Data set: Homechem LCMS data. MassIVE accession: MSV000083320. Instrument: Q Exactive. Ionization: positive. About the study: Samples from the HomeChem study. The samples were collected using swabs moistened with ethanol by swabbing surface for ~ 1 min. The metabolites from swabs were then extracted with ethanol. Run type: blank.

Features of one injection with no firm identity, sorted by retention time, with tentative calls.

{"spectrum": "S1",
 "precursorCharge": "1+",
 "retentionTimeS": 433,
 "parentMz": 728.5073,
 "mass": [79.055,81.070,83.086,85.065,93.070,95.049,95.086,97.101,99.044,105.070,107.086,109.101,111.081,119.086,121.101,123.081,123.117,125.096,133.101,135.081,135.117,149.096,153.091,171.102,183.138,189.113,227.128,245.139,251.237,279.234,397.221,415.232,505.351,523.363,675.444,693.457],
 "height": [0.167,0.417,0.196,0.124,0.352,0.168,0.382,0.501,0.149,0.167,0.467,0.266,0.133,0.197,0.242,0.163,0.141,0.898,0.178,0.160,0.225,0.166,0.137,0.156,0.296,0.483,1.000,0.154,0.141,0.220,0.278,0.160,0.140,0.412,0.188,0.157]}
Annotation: Fragments with one fitting formula: 171.102 C9H15O3+, 135.117 C10H15+, 123.117 C9H15+, 119.086 C9H11+, 111.081 C7H11O+, 109.101 C8H13+, 107.086 C8H11+, 105.070 C8H9+, 99.044 C5H7O2+, 97.101 C7H13+, 95.086 C7H11+, 95.049 C6H7O+, 93.070 C7H9+, 85.065 C5H9O+, 83.086 C6H11+, 81.070 C6H9+, 79.055 C6H7+.

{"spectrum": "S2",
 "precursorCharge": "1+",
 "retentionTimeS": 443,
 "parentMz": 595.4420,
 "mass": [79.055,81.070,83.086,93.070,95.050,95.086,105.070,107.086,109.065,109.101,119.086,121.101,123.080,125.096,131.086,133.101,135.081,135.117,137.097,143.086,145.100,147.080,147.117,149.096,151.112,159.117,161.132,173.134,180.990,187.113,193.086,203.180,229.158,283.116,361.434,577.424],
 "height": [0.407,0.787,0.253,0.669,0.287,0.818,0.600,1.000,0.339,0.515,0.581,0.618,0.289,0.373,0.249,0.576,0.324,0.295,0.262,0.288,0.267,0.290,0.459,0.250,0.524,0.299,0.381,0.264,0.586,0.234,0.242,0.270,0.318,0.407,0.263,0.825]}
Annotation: Fragments with one fitting formula: 161.132 C12H17+, 159.117 C12H15+, 143.086 C11H11+, 137.097 C9H13O+, 135.117 C10H15+, 131.086 C10H11+, 119.086 C9H11+, 109.101 C8H13+, 109.065 C7H9O+, 107.086 C8H11+, 105.070 C8H9+, 95.086 C7H11+, 95.050 C6H7O+, 93.070 C7H9+, 83.086 C6H11+, 81.070 C6H9+, 79.055 C6H7+.

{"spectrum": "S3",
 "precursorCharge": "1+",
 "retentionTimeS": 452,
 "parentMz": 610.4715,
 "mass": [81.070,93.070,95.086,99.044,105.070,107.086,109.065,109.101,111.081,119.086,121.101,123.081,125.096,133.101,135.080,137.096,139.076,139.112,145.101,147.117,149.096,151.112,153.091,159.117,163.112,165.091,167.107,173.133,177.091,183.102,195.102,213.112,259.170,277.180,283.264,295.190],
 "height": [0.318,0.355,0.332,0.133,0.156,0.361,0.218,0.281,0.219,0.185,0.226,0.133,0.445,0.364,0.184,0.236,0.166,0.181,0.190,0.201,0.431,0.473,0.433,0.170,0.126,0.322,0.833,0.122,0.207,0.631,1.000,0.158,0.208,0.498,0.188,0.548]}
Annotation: Ion formula probably C35H64NO7+.
Peak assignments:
- m/z 81.070 C6H9+
- m/z 93.070 C7H9+
- m/z 95.086 C7H11+
- m/z 99.044 C5H7O2+
- m/z 105.070 C8H9+
- m/z 107.086 C8H11+
- m/z 109.065 C7H9O+
- m/z 109.101 C8H13+
- m/z 111.081 C7H11O+
- m/z 119.086 C9H11+
- m/z 137.096 C9H13O+
- m/z 139.076 C8H11O2+
- m/z 139.112 C9H15O+
- m/z 151.112 C10H15O+
- m/z 153.091 C9H13O2+
- m/z 159.117 C12H15+
- m/z 163.112 C11H15O+
- m/z 165.091 C10H13O2+
- m/z 167.107 C10H15O2+
- m/z 173.133 C13H17+
- m/z 177.091 C11H13O2+
- m/z 183.102 C10H15O3+
- m/z 195.102 C11H15O3+
- m/z 213.112 C11H17O4+
- m/z 259.170 C17H23O2+
- m/z 277.180 C17H25O3+
- m/z 283.264 C18H35O2+
- m/z 295.190 C17H27O4+
Structure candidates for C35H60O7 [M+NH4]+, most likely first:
- CCCCCCCCCCCCC(O)C1CCC(C(O)CCCCC(=O)CC2CCCC(CC3=CC(C)OC3=O)O2)O1 (0.20)
- CCCCCCCCC(O)C1CCC(C2CCC(C(O)CCCCC(=O)CCCCCCCC3=CC(C)OC3=O)O2)O1 (0.05)
- not listed (0.75)

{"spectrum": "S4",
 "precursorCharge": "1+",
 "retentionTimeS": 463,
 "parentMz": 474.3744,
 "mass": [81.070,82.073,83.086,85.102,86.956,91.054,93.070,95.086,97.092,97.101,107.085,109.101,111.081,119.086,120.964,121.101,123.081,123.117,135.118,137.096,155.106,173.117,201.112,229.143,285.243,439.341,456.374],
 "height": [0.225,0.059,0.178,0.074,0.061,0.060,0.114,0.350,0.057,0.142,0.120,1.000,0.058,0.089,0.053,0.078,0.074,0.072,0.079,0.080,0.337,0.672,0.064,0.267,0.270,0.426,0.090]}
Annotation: Fragments with one fitting formula: 173.117 C9H17O3+, 137.096 C9H13O+, 135.118 C10H15+, 123.117 C9H15+, 119.086 C9H11+, 111.081 C7H11O+, 109.101 C8H13+, 107.085 C8H11+, 97.101 C7H13+, 95.086 C7H11+, 93.070 C7H9+, 91.054 C7H7+, 85.102 C6H13+, 83.086 C6H11+, 81.070 C6H9+.

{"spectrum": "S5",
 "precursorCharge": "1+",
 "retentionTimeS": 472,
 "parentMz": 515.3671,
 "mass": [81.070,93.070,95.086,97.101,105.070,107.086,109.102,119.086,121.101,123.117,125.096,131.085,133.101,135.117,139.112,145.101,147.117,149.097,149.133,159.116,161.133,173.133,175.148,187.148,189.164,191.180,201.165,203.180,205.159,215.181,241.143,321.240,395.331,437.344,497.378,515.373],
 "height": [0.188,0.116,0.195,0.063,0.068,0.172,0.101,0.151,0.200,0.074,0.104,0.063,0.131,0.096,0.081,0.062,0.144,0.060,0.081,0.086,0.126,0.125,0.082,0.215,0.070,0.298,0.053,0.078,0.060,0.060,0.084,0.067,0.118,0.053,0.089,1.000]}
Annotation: Fragments with one fitting formula: 173.133 C13H17+, 161.133 C12H17+, 159.116 C12H15+, 149.133 C11H17+, 135.117 C10H15+, 131.085 C10H11+, 123.117 C9H15+, 119.086 C9H11+, 109.102 C8H13+, 107.086 C8H11+, 105.070 C8H9+, 97.101 C7H13+, 95.086 C7H11+, 93.070 C7H9+, 81.070 C6H9+.

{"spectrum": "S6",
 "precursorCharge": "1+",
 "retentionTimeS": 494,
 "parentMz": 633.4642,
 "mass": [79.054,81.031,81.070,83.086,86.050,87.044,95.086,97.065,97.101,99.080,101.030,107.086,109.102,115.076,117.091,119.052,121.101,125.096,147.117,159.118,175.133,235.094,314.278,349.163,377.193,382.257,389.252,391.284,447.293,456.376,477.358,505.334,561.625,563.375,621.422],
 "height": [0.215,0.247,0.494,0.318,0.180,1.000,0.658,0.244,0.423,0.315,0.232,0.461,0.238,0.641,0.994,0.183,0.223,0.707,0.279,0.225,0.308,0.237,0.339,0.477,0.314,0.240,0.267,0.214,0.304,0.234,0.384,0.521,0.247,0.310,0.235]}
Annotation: Fragments with one fitting formula: 117.091 C6H13O2+, 115.076 C6H11O2+, 109.102 C8H13+, 107.086 C8H11+, 97.101 C7H13+, 97.065 C6H9O+, 95.086 C7H11+, 87.044 C4H7O2+, 83.086 C6H11+, 81.070 C6H9+, 79.054 C6H7+.
